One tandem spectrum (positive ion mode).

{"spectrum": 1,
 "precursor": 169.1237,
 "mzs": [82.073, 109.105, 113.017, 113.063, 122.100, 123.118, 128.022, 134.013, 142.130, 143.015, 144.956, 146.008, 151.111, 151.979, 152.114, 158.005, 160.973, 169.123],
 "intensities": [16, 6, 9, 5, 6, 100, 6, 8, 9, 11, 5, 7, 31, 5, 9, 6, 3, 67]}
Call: C10H17O2+; most likely C10H16O2 as [M+H]+. No structure assigned. This scan alone may not settle the call. (p = 0.90). RT 317 s.
Peak formulas, by exact mass: 123.118 C9H15+ (loss of CH2O2); 151.111 C10H15O+ (loss of H2O); 169.123 C10H17O2+ (precursor)
Structure candidates for C10H16O2 [M+H]+, most likely first: Geranic acid, CC(C)=CCCC(C)=CC(=O)O, p=0.28; Chrysanthemic acid, CC(C)=CC1C(C(=O)O)C1(C)C, p=0.09; CC1COC(=O)C2C(C)CCC12, p=0.08; 1,2,5,6-Tetrahydrocuminic acid, CC(C)C1=CCC(C(=O)O)CC1, p=0.04; other, p=0.51

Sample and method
Species: Citrus medica
Mass spectrometer: maXis 4G
Sample: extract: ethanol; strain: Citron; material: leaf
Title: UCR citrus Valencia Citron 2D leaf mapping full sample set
